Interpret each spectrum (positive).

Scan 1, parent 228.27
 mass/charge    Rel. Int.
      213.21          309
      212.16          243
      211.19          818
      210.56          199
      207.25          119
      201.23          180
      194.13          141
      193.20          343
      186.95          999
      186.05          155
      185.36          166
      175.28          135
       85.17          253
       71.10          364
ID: Ion formula probably C15H34N+. The call may need more than this one scan. Observed at 34.6 min. Energy setting: 35.

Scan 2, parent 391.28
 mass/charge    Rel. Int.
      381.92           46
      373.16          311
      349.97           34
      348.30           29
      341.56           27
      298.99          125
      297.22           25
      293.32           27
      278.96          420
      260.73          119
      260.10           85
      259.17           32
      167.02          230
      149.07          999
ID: Ion formula probably C24H39O4+. The call may need more than this one scan. Observed at 33.6 min. Energy setting: 35.

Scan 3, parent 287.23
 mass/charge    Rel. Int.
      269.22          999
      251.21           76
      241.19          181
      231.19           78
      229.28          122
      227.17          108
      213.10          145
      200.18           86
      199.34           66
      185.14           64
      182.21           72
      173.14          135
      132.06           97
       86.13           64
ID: Ion formula probably C15H31N2O3+. The call may need more than this one scan. The spectrum may be mixed. Observed at 34.6 min. Energy setting: 35.

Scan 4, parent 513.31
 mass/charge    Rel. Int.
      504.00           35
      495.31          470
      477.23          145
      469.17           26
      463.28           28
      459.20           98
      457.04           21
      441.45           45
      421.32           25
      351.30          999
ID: Ion formula probably C27H45O9+. The call may need more than this one scan. Observed at 33.7 min. Energy setting: 35.

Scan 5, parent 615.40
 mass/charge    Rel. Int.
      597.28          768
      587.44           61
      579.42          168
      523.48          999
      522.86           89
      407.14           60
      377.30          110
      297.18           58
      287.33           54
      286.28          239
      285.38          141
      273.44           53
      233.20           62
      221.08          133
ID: Ion formula probably C40H55O5+. The call may need more than this one scan. Observed at 34.3 min. Energy setting: 35.

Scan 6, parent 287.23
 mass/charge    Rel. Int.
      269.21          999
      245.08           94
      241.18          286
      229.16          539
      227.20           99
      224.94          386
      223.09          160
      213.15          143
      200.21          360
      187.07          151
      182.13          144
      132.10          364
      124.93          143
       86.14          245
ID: Ion formula probably C15H31N2O3+. The call may need more than this one scan. Observed at 33.7 min. Energy setting: 35.

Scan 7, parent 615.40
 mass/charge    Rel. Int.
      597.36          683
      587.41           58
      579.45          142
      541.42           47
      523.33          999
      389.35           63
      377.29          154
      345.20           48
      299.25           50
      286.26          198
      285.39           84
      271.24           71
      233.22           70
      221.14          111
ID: Ion formula probably C40H55O5+. The call may need more than this one scan. Observed at 34.3 min. Energy setting: 35.

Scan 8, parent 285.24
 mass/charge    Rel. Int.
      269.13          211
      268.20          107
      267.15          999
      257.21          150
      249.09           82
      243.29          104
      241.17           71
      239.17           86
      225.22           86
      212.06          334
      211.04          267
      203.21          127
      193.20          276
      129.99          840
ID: Ion formula probably C16H33N2S+. The call may need more than this one scan. Observed at 34.5 min. Energy setting: 35.

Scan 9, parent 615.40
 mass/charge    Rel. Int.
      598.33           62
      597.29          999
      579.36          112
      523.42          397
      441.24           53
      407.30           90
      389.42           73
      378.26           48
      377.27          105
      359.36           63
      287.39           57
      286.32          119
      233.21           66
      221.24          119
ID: Ion formula probably C40H55O5+. The call may need more than this one scan. Observed at 34.5 min. Energy setting: 35.

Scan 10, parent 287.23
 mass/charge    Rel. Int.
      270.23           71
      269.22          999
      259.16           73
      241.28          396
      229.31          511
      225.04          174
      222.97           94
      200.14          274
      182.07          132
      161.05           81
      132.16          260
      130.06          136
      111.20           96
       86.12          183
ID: Ion formula probably C15H31N2O3+. The call may need more than this one scan. Observed at 33.8 min. Energy setting: 35.

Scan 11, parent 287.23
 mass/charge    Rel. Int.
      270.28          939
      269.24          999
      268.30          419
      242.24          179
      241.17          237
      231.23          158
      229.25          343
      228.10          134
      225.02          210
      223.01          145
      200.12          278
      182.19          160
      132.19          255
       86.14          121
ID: Ion formula probably C15H31N2O3+. The call may need more than this one scan. Observed at 33.8 min. Energy setting: 35.

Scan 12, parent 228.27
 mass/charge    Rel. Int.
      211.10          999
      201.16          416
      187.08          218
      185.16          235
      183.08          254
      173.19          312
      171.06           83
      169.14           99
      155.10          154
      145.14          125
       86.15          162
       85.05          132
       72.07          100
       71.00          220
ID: Ion formula probably C15H34N+. The call may need more than this one scan. Observed at 34.5 min. Energy setting: 35.

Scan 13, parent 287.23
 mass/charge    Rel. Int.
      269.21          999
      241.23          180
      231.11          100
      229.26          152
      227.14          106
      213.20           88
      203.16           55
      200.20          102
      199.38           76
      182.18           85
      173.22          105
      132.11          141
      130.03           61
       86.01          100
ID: Ion formula probably C15H31N2O3+. The call may need more than this one scan. Observed at 34.5 min. Energy setting: 35.

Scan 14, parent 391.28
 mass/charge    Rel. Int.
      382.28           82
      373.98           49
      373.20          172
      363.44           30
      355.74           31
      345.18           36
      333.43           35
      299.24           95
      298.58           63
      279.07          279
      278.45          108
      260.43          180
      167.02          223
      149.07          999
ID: Ion formula probably C24H39O4+. The call may need more than this one scan. Observed at 33.7 min. Energy setting: 35.

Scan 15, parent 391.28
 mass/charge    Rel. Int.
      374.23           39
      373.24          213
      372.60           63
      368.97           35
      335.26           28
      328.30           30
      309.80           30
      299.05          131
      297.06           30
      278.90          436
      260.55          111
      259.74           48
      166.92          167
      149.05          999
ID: Ion formula probably C24H39O4+. The call may need more than this one scan. Observed at 33.6 min. Energy setting: 35.

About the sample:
Listed for the study as a whole: Physcomitrium patens, blank sample
Instrument: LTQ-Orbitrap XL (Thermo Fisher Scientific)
Run details: treatment: control; organism: Physcomitrium patens; tissue: gametophore; strain: Gransden
Data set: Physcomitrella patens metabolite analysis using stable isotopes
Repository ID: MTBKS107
